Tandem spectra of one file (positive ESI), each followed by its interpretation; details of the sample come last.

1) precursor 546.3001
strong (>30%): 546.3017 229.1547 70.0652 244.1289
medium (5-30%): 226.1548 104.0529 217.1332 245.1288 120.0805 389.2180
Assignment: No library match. No confident formula. By mass alone: 70.0652 C4H8N+. Possible markers: 70.0652 (proline immonium). RT 377 s.

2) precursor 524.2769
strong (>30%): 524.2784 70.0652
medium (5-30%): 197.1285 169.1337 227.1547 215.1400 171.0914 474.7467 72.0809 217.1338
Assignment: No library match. No confident formula. By mass alone: 171.0914 C11H11N2+, 169.1337 C9H17N2O+, 72.0809 C4H10N+, 70.0652 C4H8N+. Possible markers: 70.0652 (proline immonium). RT 377 s.

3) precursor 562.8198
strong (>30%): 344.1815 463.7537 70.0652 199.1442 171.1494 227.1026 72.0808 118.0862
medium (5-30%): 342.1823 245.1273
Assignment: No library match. No confident formula. By mass alone: 171.1494 C9H19N2O+, 118.0862 C5H12NO2+, 72.0808 C4H10N+, 70.0652 C4H8N+. Possible markers: 70.0652 (proline immonium). RT 376 s.

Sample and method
Sample origin: Burkholderia
Mass spectrometer: impact
Strain: Burkholderia multivorans CF-2
Medium: LB
Extract: solid-phase extraction
Time: 48 h
Title: Burkholderia trimethoprim LB
Accession: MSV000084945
